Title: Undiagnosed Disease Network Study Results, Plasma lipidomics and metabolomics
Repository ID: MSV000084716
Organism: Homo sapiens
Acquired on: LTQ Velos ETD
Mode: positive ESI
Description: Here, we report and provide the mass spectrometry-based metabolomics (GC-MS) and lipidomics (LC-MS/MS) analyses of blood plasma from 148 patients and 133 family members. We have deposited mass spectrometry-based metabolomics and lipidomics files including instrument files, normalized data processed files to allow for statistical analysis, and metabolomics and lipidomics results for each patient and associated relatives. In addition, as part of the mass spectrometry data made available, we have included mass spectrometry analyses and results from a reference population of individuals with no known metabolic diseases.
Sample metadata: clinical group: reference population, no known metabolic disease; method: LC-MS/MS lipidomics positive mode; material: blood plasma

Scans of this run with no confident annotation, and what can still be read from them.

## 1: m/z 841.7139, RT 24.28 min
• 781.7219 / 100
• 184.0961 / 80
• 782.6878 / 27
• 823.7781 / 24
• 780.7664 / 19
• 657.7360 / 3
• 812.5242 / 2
Tentative composition C49H98N2O6P+. This scan alone may not settle the call.

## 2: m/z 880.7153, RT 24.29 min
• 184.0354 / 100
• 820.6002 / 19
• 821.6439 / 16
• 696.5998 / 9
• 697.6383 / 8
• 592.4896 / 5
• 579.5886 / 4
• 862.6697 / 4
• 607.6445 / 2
Mass differences fit C3H9N to 821.6439. Tentative composition C52H99NO7P+. This scan alone may not settle the call.

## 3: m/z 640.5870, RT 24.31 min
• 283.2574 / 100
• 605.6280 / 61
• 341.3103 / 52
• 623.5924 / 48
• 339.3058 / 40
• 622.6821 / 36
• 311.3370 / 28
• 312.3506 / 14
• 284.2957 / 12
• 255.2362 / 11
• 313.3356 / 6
Peaks explained: 339.3058 C25H39+, 284.2957 C18H38NO+. Tentative composition C39H78NO5+. Some main peaks are unassigned, so the spectrum may be mixed.

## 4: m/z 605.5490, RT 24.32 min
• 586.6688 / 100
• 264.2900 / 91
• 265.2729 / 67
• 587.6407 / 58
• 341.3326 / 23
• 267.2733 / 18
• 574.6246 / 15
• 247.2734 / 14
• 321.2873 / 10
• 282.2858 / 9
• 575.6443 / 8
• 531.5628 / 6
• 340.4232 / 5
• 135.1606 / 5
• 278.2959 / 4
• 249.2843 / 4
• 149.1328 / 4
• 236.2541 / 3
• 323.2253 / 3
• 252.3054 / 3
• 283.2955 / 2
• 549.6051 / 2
Tentative composition C39H73O4+. This scan alone may not settle the call. Some main peaks are unassigned, so the spectrum may be mixed.

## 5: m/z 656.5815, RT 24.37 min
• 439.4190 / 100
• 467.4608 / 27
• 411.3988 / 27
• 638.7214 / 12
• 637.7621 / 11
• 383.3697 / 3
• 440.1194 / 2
Ion formula C39H78NO6+; adduct and structure open. This scan alone may not settle the call.

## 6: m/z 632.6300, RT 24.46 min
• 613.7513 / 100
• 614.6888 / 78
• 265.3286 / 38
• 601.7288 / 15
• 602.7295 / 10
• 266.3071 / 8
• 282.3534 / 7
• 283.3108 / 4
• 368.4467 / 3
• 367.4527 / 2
Reads as inorganic or metal-containing ion. Confidence 0.80.

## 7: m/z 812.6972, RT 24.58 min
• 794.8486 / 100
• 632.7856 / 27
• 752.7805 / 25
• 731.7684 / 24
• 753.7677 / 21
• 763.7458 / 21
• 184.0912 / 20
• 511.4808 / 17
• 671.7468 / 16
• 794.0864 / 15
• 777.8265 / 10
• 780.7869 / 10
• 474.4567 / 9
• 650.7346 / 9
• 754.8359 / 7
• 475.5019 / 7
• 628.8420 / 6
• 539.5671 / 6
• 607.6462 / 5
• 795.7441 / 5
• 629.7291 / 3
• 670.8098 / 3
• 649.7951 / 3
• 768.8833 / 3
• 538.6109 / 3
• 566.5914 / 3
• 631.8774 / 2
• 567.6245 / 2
Tentative composition C48H94NO8+. Some main peaks are unassigned, so the spectrum may be mixed.

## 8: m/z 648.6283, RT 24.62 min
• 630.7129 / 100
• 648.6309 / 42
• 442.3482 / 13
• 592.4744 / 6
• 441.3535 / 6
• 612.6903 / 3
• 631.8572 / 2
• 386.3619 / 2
Tentative composition C42H82NO3+. This ion alone may not settle the call. Some main peaks are unassigned, so the spectrum may be mixed.

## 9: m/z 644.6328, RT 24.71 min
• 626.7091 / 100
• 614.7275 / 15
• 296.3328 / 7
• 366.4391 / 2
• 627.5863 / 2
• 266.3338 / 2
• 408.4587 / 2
Reads as inorganic or metal-containing ion. Confidence 0.65.

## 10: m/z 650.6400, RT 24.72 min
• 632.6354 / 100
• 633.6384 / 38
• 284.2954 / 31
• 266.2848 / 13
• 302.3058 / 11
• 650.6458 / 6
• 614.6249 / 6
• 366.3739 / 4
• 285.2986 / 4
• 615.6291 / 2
Fragment formulas: 632.6354 C42H82NO2+, 284.2954 C18H38NO+. A weak lead: Cer 42:1;O2, C42H83NO3, [M+H]+. Confidence 0.65.

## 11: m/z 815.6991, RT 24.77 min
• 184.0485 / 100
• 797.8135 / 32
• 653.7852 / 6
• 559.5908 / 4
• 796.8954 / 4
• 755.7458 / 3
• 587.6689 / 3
Ion formula C47H96N2O6P+; adduct and structure open. This scan alone may not settle the call.

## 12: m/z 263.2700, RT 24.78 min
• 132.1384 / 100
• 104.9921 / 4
Tentative composition C14H35N2O2+. Confidence 0.74.

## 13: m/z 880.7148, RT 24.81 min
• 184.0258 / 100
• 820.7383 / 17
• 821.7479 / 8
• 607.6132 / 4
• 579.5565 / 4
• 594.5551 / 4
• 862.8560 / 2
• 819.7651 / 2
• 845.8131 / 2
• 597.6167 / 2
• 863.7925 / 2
Tentative composition C52H99NO7P+. This scan alone may not settle the call.

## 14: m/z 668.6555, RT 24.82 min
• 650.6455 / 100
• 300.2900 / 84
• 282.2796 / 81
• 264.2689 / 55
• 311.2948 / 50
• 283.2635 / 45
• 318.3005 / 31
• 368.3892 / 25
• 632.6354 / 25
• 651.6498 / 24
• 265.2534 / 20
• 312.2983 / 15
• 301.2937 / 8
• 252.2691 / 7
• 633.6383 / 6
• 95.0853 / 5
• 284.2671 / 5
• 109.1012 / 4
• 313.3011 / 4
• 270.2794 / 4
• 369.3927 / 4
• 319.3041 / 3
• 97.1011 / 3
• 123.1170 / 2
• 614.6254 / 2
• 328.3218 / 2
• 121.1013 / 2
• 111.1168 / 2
Mass differences fit H2O to 650.6455, 2 H2O to 632.6354. Assigned ions: 650.6455 C42H84NO3+, 300.2900 C18H38NO2+, 282.2796 C18H36NO+, 264.2689 C18H34N+. Probably Cer 42:0;O3, C42H85NO4, as [M+H]+. Confidence 0.75.

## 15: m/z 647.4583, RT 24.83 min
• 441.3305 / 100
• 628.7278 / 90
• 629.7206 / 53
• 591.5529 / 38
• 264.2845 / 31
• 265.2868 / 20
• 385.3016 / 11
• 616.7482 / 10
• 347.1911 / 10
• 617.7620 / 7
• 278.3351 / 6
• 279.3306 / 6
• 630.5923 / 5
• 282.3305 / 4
Tentative composition C42H64O3P+. This scan alone may not settle the call.

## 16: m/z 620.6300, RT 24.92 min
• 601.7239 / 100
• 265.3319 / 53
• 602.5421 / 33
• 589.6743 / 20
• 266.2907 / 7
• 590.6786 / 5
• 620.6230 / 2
Reads as inorganic or metal-containing ion. Confidence 0.80.

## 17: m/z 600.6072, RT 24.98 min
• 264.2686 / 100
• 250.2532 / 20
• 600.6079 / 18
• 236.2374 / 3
Tentative composition C41H78NO+. This ion alone may not settle the call. Confidence 0.56.

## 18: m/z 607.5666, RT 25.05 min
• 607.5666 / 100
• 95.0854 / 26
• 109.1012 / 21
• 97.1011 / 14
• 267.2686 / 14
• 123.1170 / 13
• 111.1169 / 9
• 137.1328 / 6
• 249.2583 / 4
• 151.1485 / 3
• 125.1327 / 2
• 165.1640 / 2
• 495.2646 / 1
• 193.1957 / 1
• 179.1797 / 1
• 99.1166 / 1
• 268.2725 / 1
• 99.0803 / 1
Fragment formulas: 109.1012 C8H13+, 95.0854 C7H11+. Ion formula C39H75O4+; adduct and structure open. Class: Glycerolipids. Confidence 1.00.

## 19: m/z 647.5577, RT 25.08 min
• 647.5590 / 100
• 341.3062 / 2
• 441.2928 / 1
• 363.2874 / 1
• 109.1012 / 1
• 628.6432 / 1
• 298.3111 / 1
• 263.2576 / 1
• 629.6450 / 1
Ion formula C39H76NaO5+; adduct and structure open. This ion alone may not settle the call.
